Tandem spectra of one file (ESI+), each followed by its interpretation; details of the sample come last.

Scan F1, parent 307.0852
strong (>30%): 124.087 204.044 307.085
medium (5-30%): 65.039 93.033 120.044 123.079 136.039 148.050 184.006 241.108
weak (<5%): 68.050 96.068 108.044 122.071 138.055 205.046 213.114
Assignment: Likely Cc1cc(C)nc(NS(=O)(=O)c2ccc(NC=O)cc2)n1 (C13H14N4O3S, [M+H]+). Class: Benzene and substituted derivatives. RT = 141 s.
Possible structures for C13H14N4O3S [M+H]+ (probability): Cc1cc(C)nc(NS(=O)(=O)c2ccc(NC=O)cc2)n1: 73%; none of these: 27%
Assigned peaks: 307.085 = precursor; 241.108 = C13H13N4O+ (H2O2S lost); 204.044 = C6H10N3O3S+; 184.006 = C7H6NO3S+ (*S(=O)(=O)c1ccc(NC=O)cc1); 148.050 = C7H6N3O+; 138.055 = C7H8NO2+; 136.039 = C7H6NO2+; 124.087 = C6H10N3+ (*Nc1nc(C)cc(C)n1); 123.079 = C6H9N3+•; 122.071 = C6H8N3+ (*Nc1nc(C)cc(C)n1); 120.044 = C7H6NO+ (*c1ccc(NC=O)cc1); 108.044 = C6H6NO+; 93.033 = C6H5O+; 65.039 = C5H5+

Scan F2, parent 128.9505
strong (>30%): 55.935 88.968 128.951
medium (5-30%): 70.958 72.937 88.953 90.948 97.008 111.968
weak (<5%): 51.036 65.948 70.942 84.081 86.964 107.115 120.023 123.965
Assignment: Reads as inorganic or metal-containing ion. RT = 135 s

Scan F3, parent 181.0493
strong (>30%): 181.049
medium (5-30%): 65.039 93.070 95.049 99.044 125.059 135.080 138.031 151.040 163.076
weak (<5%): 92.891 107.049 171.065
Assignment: Tentative composition C9H9O4+. RT = 137 s.
Possible structures for C9H8O4 [M+H]+ (probability): Penicillilactone A, COC1=Cc2cocc2COC1=O: 7%; 6-Hydroxy-7-methoxyphthalide, COc1c(O)ccc2c1C(=O)OC2: 6%; 5-methoxy-3-methylfuro[2,3-c]pyran-2-one, COc1cc2c(C)c(=O)oc-2co1: 5%; COc1cc(C=O)cc2c1OCO2: 5%; none of these: 77%
Assigned peaks: 181.049 = precursor; 138.031 = C7H6O3+•; 125.059 = C7H9O2+ (C2O2 lost); 107.049 = C7H7O+ (C2H2O3 lost); 99.044 = C5H7O2+ (C4H2O2 lost); 95.049 = C6H7O+ (C3H2O3 lost); 93.070 = C7H9+ (C2O4 lost); 65.039 = C5H5+

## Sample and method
Source: Homo sapiens
Instrument: Q Exactive
Run details: material: stool; method: C18 reverse phase, positive mode, Q Exactive; treatment: sleep restriction/sleep loss; time: visit 2; extract: ethanol-water (9:1)
Dataset: ONR Primary - Stool
Keywords: metabolomics, GNPS, Humans, Sleep
